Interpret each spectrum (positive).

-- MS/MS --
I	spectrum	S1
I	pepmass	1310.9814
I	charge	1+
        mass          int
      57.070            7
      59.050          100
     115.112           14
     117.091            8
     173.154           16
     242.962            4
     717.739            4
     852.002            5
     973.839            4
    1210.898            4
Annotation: By mass alone: 173.154 C10H21O2+, 117.091 C6H13O2+, 115.112 C7H15O+, 59.050 C3H7O+, 57.070 C4H9+. Retention time: 460 s.

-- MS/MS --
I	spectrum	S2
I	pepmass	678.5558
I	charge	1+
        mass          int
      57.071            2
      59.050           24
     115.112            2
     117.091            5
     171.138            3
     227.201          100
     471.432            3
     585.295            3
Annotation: Ranked ion formulas (unconfirmed): C36H77N3O6P+ 0.11. By mass alone: 117.091 C6H13O2+, 59.050 C3H7O+. Retention time: 462 s.

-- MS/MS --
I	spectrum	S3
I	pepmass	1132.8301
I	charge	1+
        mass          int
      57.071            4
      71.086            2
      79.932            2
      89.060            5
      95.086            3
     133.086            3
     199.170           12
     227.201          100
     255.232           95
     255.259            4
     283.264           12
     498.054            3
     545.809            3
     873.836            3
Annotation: Tentative composition C58H118NO19+. Retention time: 462 s.
Annotated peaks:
  57.071 = C4H9+
  89.060 = C4H9O2+
  199.170 = C12H23O2+
  227.201 = C14H27O2+
  255.232 = C16H31O2+
  283.264 = C18H35O2+
Possible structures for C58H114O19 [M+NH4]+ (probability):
  CCCCCCCCCCCCCC(=O)OCCOCCOCCOCCOCCOCCOCCOCCOCCOCCOCCOCCOCCOCCOCCOCCOC(=O)CCCCCCCCCCC (in silico) 0.16
  something else 0.84

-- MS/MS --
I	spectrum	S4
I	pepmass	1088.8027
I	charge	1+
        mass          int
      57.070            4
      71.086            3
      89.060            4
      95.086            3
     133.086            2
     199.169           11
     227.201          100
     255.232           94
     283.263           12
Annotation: Tentative composition C56H114NO18+. Retention time: 463 s.
Annotated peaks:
  57.070 = C4H9+
  89.060 = C4H9O2+
  199.169 = C12H23O2+
  227.201 = C14H27O2+
  255.232 = C16H31O2+
  283.263 = C18H35O2+
Possible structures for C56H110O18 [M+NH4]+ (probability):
  CCCCCCCCCCCCCC(=O)OCCOCCOCCOCCOCCOCCOCCOCCOCCOCCOCCOCCOCCOCCOCCOC(=O)CCCCCCCCCCC (in silico) 0.18
  something else 0.82

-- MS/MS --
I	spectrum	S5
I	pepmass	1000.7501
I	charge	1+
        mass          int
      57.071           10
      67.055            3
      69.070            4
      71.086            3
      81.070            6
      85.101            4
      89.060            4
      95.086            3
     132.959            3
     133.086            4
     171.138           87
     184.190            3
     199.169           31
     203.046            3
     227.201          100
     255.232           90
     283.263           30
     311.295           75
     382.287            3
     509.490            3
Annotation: By mass alone: 171.138 C10H19O2+, 81.070 C6H9+. Retention time: 466 s.

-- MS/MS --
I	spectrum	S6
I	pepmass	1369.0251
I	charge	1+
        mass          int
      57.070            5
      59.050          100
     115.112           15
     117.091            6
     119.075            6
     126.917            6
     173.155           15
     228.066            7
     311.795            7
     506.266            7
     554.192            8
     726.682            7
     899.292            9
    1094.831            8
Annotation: By mass alone: 117.091 C6H13O2+, 115.112 C7H15O+, 59.050 C3H7O+. Retention time: 467 s.

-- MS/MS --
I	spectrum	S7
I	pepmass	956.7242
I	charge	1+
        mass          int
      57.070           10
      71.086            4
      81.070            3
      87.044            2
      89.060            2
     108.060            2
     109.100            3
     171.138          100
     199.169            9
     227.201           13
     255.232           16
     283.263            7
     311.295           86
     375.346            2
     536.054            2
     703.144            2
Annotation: By mass alone: 171.138 C10H19O2+, 57.070 C4H9+. Retention time: 468 s.

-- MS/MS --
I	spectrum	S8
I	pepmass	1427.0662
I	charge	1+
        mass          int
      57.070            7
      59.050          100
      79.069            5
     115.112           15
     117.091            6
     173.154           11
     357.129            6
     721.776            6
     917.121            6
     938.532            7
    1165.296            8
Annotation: By mass alone: 173.154 C10H21O2+, 117.091 C6H13O2+, 115.112 C7H15O+, 59.050 C3H7O+, 57.070 C4H9+. Retention time: 471 s.

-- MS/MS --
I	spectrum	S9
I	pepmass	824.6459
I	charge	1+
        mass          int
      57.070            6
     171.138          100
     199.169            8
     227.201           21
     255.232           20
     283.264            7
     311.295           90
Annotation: By mass alone: 171.138 C10H19O2+, 57.070 C4H9+. Retention time: 471 s.

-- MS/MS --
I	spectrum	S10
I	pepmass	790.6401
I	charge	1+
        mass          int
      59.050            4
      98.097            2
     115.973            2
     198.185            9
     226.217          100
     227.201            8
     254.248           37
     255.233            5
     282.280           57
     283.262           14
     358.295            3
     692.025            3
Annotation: C44H88NO10+; most likely C44H87NO10 as [M+H]+. No structure assigned. Retention time: 474 s.
Annotated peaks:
  59.050 = C3H7O+
  198.185 = C12H24NO+
  226.217 = C14H28NO+
  227.201 = C14H27O2+
  254.248 = C16H32NO+
  255.233 = C16H31O2+
  282.280 = C18H36NO+

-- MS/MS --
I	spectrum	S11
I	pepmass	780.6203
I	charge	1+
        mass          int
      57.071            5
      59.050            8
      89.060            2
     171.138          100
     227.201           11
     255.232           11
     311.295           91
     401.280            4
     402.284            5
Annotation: Likely CCCCCCCCCCCCCCCCCC(=O)OCCOCCOCCOCCOCCOCCOCCOCCOC(=O)CCCCCCC or a close isomer (C42H82O11, [M+NH4]+). Class: Glycerolipids. Retention time: 474 s.
Annotated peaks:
  57.071 = C4H9+
  59.050 = C3H7O+
  171.138 = C10H19O2+
  227.201 = C14H27O2+
  255.232 = C16H31O2+
  311.295 = C20H39O2+
  402.284 = C21H40NO6+
Possible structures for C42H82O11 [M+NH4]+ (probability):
  CCCCCCCCCCCCCCCCCC(=O)OCCOCCOCCOCCOCCOCCOCCOCCOC(=O)CCCCCCC 0.70
  CCCCCCCCCCCCCCCCCC(=O)OCCOCCOCCOCCOCCOCCOCCOCCOC(=O)C(CC)CCCC 0.04
  something else 0.26

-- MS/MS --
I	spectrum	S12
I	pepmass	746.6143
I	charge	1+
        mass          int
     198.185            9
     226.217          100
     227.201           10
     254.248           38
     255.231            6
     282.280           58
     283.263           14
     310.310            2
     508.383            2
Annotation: Likely the lipid HexCer 36:0;O3 (C42H83NO9, [M+H]+). Retention time: 475 s.
Annotated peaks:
  198.185 = C12H24NO+
  226.217 = C14H28NO+
  227.201 = C14H27O2+
  254.248 = C16H32NO+
  255.231 = C16H31O2+
  282.280 = C18H36NO+
  283.263 = C18H35O2+

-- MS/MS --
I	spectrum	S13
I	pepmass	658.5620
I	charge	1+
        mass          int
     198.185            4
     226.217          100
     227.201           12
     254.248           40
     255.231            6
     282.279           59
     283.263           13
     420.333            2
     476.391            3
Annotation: Ranked ion formulas (unconfirmed): C38H76NO7+ 0.89. Under C38H76NO7+: peaks explained: 283.263 C18H35O2+, 282.279 C18H36NO+, 255.231 C16H31O2+, 254.248 C16H32NO+, 227.201 C14H27O2+, 226.217 C14H28NO+, 198.185 C12H24NO+. Retention time: 478 s.

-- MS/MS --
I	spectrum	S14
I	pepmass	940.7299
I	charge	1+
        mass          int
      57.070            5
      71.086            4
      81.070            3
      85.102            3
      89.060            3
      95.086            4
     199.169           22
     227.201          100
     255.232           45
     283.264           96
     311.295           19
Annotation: Tentatively CCCCCCCCCCCCCCCC(=O)OCCOCCOCCOCCOCCOCCOCCOCCOCCOCCOCCOC(=O)CCCCCCCCCCC or a related isomer (C50H98O14, [M+NH4]+). Class: Glycerolipids. Retention time: 483 s.
Annotated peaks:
  57.070 = C4H9+
  199.169 = C12H23O2+
  227.201 = C14H27O2+
  255.232 = C16H31O2+
  283.264 = C18H35O2+
  311.295 = C20H39O2+
Possible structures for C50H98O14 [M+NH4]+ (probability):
  CCCCCCCCCCCCCCCC(=O)OCCOCCOCCOCCOCCOCCOCCOCCOCCOCCOCCOC(=O)CCCCCCCCCCC 0.61
  something else 0.39

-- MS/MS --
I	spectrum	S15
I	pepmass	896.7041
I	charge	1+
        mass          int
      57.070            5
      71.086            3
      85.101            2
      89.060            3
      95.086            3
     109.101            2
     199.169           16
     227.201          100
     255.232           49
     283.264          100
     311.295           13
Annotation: Tentatively CCCCCCCCCCCCCCCC(=O)OCCOCCOCCOCCOCCOCCOCCOCCOCCOCCOC(=O)CCCCCCCCCCC or a related isomer (C48H94O13, [M+NH4]+). Class: Glycerolipids. Retention time: 483 s.
Annotated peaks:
  57.070 = C4H9+
  199.169 = C12H23O2+
  227.201 = C14H27O2+
  255.232 = C16H31O2+
  283.264 = C18H35O2+
  311.295 = C20H39O2+
Possible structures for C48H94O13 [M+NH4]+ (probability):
  CCCCCCCCCCCCCCCC(=O)OCCOCCOCCOCCOCCOCCOCCOCCOCCOCCOC(=O)CCCCCCCCCCC 0.61
  something else 0.39

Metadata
Organism or sample type: Homo sapiens
Acquired on: Q Exactive
This injection: material: saliva swab; time: day 18; method: C18 reverse phase, positive ESI, Q Exactive; treatment: bacteriophage therapy with antibiotics; clinical group: Staphylococcus aureus device infection; extract: methanol-water (4:1)
Project: Bacteriophage
